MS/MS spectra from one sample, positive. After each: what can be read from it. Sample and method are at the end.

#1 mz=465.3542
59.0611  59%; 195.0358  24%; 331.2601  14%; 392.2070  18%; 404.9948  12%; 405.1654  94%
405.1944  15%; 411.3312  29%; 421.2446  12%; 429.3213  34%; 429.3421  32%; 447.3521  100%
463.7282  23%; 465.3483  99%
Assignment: Low-mass fragments fit 59.0611 C2H7N2+. Retention time: 1.0 min.

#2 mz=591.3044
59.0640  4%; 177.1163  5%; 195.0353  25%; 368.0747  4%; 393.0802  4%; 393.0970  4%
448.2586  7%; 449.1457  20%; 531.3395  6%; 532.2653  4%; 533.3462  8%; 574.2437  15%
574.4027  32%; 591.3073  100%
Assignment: No annotation. Retention time: 1.4 min.

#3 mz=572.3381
86.0956  1%; 113.0974  5%; 119.0949  2%; 124.9973  2%; 184.0728  53% <C5H15NO4P+>; 239.1650  2%
241.1860  2%; 277.2243  2%; 286.0981  1%; 295.2314  1%; 357.2674  1%; 554.4274  2%
555.4232  3%; 572.3334  100% <C29H51NO8P+ (precursor)>
Assignment: Tentative composition C29H51NO8P+. Retention time: 1.4 min.

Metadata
Organism: Homo sapiens
Sample: time: baseline; material: serum; treatment: before aromatase inhibitor therapy; clinical group: stopped therapy within 6 months due to arthralgia; method: positive mode
Data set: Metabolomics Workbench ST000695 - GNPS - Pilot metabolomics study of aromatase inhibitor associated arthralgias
